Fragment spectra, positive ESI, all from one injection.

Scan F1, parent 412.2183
(71.0494,9.3) [C4H7O+];(75.0442,8.3) [C3H7O2+];(81.0338,46.5) [C5H5O+];(95.0492,29.1) [C6H7O+];(97.0286,22.4) [C5H5O2+];(99.0442,33.6) [C5H7O2+]
(109.0286,9.7) [C6H5O2+];(111.0443,25.2) [C6H7O2+];(113.0600,17.3) [C6H9O2+];(125.0595,10.2) [C7H9O2+];(127.0754,21.1) [C7H11O2+];(141.0550,25.4) [C7H9O3+]
(155.0703,100.0) [C8H11O3+];(173.0807,62.5) [C8H13O4+]
ID: Ion C17H34NO10+, likely [M+NH4]+ of C17H30O10; structure open. Elutes at 163 s.

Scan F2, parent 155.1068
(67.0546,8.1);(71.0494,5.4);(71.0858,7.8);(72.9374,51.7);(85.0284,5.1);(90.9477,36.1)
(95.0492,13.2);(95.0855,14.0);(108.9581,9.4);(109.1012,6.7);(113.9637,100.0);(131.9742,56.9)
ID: Ion C9H15O2+, likely [M+H]+ of C9H14O2; structure open. Some main peaks are unassigned, so the spectrum may be mixed. Elutes at 237 s.

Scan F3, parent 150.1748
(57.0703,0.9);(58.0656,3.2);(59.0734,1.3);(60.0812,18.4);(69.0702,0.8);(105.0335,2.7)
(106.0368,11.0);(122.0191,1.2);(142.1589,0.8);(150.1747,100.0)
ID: Unknown. Elutes at 209 s.

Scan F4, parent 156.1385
(57.0704,19.6) [C4H9+ (loss of C5H9NO)];(72.0811,100.0) [C4H10N+ (loss of C5H8O)]
ID: Ion C9H18NO+, likely [M+H]+ of C9H17NO; structure open. Elutes at 200 s.

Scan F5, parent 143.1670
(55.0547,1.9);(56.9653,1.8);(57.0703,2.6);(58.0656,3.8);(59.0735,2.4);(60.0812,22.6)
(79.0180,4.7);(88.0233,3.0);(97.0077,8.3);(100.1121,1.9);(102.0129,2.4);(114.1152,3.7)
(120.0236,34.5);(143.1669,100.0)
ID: Fragments with one fitting formula: 100.1121 C6H14N+. Elutes at 228 s.

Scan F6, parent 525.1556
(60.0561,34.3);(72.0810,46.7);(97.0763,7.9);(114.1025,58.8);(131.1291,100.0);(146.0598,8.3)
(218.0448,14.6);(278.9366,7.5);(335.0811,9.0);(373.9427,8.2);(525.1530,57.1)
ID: Fragments with one fitting formula: 146.0598 C9H8NO+, 131.1291 C5H15N4+, 114.1025 C5H12N3+, 97.0763 C5H9N2+, 72.0810 C4H10N+. Ranked ion formulas (unconfirmed): C32H21N4O4+ (88% of fragment height); C24H25N6O6S+ (88% of fragment height). Elutes at 218 s.

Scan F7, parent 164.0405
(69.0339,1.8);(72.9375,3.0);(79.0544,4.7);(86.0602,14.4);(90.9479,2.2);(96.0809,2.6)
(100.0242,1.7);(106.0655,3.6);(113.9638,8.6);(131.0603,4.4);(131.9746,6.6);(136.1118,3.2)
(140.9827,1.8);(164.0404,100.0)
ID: Losses from the precursor: CH2O2 + H2O to 100.0242. Fragments with one fitting formula: 131.0603 C8H7N2+. Elutes at 176 s.

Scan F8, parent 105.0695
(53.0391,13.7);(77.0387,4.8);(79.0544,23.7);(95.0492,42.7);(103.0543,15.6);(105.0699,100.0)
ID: The ion is C8H9+. Elutes at 264 s.

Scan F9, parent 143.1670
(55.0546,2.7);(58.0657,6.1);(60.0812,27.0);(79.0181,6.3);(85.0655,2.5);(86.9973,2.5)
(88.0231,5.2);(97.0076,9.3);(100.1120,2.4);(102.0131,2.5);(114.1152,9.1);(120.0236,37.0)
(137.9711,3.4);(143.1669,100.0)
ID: Fragments with one fitting formula: 100.1120 C6H14N+. Elutes at 255 s.

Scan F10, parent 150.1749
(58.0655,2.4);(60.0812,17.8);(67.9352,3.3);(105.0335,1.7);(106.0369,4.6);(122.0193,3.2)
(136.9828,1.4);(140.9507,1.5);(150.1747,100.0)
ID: No confident match or formula. Elutes at 254 s.

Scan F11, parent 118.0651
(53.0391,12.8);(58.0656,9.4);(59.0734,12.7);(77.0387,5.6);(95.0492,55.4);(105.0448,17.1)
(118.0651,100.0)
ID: Ion formula probably C8H8N+. Elutes at 205 s.

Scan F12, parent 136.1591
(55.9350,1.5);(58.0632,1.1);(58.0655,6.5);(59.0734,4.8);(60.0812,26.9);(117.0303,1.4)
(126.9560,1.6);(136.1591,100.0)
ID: Not annotated. Elutes at 146 s.

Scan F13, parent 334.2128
(86.0601,100.0) [C4H8NO+];(94.1205,4.0);(130.1647,5.0);(135.9659,4.4);(164.1070,92.1) [C10H14NO+ (loss of C8H14N2O2)];(232.9563,4.4)
(249.1600,43.5) [C14H21N2O2+ (loss of C4H7NO)];(310.9669,5.1);(318.7324,4.9);(334.2122,53.1) [C18H28N3O3+ (precursor)]
ID: Ion C18H28N3O3+, likely [M+H]+ of C18H27N3O3; structure open. Elutes at 147 s.

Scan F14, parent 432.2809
(89.0599,100.0) [C4H9O2+ from *CCOCCO];(97.0789,4.7);(107.0701,4.2) [C4H11O3+ from *OCCOCCO];(113.0068,4.6);(113.9009,4.5);(133.0859,60.2) [C6H13O3+ from *CCOCCOCCO]
(177.1124,9.7) [C8H17O4+ from *CCOCCOCCOCCO];(344.1333,5.0);(415.2524,11.8)
ID: Likely Nonaethylene glycol, OCCOCCOCCOCCOCCOCCOCCOCCOCCO (C18H38O10, [M+NH4]+). Likely class: Organooxygen compounds. Elutes at 157 s.
Candidates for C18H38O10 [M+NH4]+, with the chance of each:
  Nonaethylene glycol, OCCOCCOCCOCCOCCOCCOCCOCCOCCO (86%)
  none of these (14%)

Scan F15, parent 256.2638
(57.0704,16.7) [C4H9+ (loss of C12H25NO)];(60.0810,3.6) [C3H10N+ (loss of C13H24O)];(71.0857,3.5) [C5H11+ (loss of C11H23NO)];(85.0559,3.4);(85.0651,5.2) [C5H9O+ (loss of C11H25N)];(95.0850,4.2) [C7H11+ (loss of C9H23NO)]
(97.1013,2.9) [C7H13+ (loss of C9H21NO)];(109.1011,4.9) [C8H13+ (loss of C8H21NO)];(127.1116,6.3) [C8H15O+ (loss of C8H19N)];(196.7838,3.5);(197.1899,44.7) [C13H25O+ (loss of C3H9N)];(232.9285,8.5)
(256.2636,100.0) [C16H34NO+ (precursor)]
ID: Ion C16H34NO+, likely [M]+ of C16H34NO; structure open. Elutes at 272 s.
Candidates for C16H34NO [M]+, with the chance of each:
  CCCCCCCC(=O)CCCCC[N+](C)(C)C (in silico) (16%)
  none of these (84%)

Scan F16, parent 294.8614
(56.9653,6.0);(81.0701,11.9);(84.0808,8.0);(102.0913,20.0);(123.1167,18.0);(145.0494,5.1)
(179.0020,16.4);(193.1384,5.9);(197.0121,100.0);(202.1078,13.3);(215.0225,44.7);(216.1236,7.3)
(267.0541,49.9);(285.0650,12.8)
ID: Fragments with one fitting formula: 84.0808 C5H10N+, 81.0701 C6H9+. Elutes at 204 s.

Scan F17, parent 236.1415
(84.9594,5.5);(96.0211,13.1) [C3H7KN+ (loss of C9H16O)];(123.1169,8.5) [C9H15+ (loss of C3H8KNO)];(124.0065,4.6);(136.0523,81.1) [C6H11KN+ (loss of C6H12O)];(142.1226,100.0) [C8H16NO+ (loss of C4H7K)]
(229.8914,4.4);(236.1416,73.6) [C12H23KNO+ (precursor)]
ID: Ion formula probably C12H23KNO+. This ion alone may not settle the call. Elutes at 238 s.

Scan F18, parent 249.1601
(79.0545,4.2) [C6H7+ (loss of C8H14N2O2)];(86.0603,12.2) [C4H8NO+ (loss of C10H13NO)];(98.0602,10.8) [C5H8NO+ (loss of C9H13NO)];(164.1072,100.0) [C10H14NO+ (loss of C4H7NO)]
ID: Ion C14H21N2O2+, likely [M+H]+ of C14H20N2O2; structure open. Elutes at 159 s.

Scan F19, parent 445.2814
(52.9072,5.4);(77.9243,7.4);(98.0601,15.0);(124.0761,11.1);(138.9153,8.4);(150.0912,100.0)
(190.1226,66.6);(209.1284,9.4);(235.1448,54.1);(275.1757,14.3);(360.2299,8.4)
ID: Ranked ion formulas (unconfirmed): C24H37N4O4+ (84% of fragment height). The first would be C24H36N4O4 as [M+H]+. Assuming C24H37N4O4+: main product ions: 275.1757 C16H23N2O2+, 235.1448 C13H19N2O2+, 209.1284 C11H17N2O2+, 190.1226 C12H16NO+, 150.0912 C9H12NO+, 124.0761 C7H10NO+, 98.0601 C5H8NO+. Elutes at 169 s.

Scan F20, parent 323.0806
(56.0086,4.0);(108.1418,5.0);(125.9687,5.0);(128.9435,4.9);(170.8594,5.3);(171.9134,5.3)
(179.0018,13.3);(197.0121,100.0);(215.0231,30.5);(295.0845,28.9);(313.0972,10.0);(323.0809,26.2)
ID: Reads as metal adduct ion. Elutes at 256 s.

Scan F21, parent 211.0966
(74.0895,5.1);(105.0335,46.8) [C7H5O+ (loss of C4H10O3)];(149.0597,100.0) [C9H9O2+ (loss of C2H6O2)];(184.1201,11.3)
ID: [M+H]+ of C11H14O4; best candidate, uncertain: 2-(2-Hydroxyethoxy)ethyl benzoate, O=C(OCCOCCO)c1ccccc1. Likely class: Benzene and substituted derivatives. Elutes at 205 s.
Candidates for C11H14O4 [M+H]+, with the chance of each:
  2-(2-Hydroxyethoxy)ethyl benzoate, O=C(OCCOCCO)c1ccccc1 (61%)
  none of these (39%)

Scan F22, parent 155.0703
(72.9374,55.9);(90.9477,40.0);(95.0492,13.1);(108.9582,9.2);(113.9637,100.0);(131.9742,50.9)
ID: The ion is C8H11O3+. Some main peaks are unassigned, so the spectrum may be mixed. Elutes at 265 s.

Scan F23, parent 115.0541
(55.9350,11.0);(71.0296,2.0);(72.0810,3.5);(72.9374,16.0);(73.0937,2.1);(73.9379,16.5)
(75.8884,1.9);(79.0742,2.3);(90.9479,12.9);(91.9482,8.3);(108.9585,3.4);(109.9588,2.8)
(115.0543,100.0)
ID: Reads as inorganic or metal-containing ion. A better scan would help confirm this. Elutes at 264 s.

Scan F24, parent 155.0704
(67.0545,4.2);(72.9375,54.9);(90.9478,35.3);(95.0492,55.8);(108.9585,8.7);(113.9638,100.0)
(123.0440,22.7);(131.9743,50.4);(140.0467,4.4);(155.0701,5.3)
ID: The ion is C8H11O3+. May be an in-source fragment. Some main peaks are unassigned, so the spectrum may be mixed. Elutes at 162 s.

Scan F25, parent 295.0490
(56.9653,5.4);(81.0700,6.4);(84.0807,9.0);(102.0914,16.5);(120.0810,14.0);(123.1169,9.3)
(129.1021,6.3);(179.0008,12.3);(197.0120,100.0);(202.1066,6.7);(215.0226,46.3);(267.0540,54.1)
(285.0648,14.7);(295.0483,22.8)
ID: Reads as metal adduct ion. A better scan would help confirm this. Elutes at 207 s.

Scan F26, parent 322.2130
(62.0605,4.8) [C2H8NO+];(72.0809,3.1) [C4H10N+];(81.0701,5.0) [C6H9+];(98.0601,52.0) [C5H8NO+];(102.0915,20.9) [C5H12NO+];(123.1168,11.4) [C9H15+ (loss of C8H13N3O3)]
(152.1069,46.2) [C9H14NO+ (loss of C8H14N2O2)];(193.1389,20.1);(202.1077,9.3);(237.1597,69.1) [C13H21N2O2+ (loss of C4H7NO)];(260.1132,4.2);(322.2131,100.0) [C17H28N3O3+ (precursor)]
ID: Ion formula probably C17H28N3O3+. Elutes at 149 s.

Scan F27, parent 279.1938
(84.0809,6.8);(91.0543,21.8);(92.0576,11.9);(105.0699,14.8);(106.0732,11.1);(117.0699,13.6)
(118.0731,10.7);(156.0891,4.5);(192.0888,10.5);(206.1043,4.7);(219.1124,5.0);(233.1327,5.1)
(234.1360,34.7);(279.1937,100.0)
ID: The ion is C20H24N+. What was isolated is the M+1 isotope of that ion. Elutes at 267 s.

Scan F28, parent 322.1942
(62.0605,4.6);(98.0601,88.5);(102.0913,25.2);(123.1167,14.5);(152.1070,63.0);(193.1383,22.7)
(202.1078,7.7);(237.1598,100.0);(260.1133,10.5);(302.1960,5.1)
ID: Fragments with one fitting formula: 152.1070 C9H14NO+, 123.1167 C9H15+, 102.0913 C5H12NO+, 98.0601 C5H8NO+. Elutes at 150 s.

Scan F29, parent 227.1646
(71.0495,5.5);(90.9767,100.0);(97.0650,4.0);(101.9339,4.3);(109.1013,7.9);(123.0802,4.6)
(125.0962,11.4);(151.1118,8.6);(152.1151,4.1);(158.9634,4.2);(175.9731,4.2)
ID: The ion is C13H23O3+. A better scan would help confirm this. Some main peaks are unassigned, so the spectrum may be mixed. Elutes at 183 s.

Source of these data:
Source given for the study: environmental samples
Acquired on: Q Exactive
This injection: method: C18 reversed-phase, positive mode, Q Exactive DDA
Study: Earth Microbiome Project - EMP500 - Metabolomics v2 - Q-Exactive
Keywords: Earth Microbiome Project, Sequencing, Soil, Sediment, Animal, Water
